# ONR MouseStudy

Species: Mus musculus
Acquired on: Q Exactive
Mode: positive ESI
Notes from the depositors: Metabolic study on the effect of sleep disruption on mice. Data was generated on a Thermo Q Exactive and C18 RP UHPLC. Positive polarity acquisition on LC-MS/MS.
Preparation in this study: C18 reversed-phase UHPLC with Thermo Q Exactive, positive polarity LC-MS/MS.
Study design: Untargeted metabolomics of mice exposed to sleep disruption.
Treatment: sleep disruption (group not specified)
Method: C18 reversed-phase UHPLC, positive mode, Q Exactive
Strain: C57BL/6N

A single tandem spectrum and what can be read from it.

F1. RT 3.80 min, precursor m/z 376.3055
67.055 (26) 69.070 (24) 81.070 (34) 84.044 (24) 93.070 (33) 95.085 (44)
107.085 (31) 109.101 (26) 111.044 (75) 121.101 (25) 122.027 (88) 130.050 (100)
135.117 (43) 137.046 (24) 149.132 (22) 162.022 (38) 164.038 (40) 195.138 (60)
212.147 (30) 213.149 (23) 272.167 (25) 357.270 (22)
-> Best ion formula, uncertain: C20H42NO5+. This scan alone may not settle the call. Confidence 0.70.
Fragment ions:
  m/z 67.055 C5H7+
  m/z 69.070 C5H9+
  m/z 81.070 C6H9+
  m/z 93.070 C7H9+
  m/z 95.085 C7H11+
  m/z 107.085 C8H11+
  m/z 109.101 C8H13+
  m/z 111.044 C6H7O2+
  m/z 121.101 C9H13+
  m/z 135.117 C10H15+
  m/z 149.132 C11H17+
  m/z 195.138 C12H19O2+
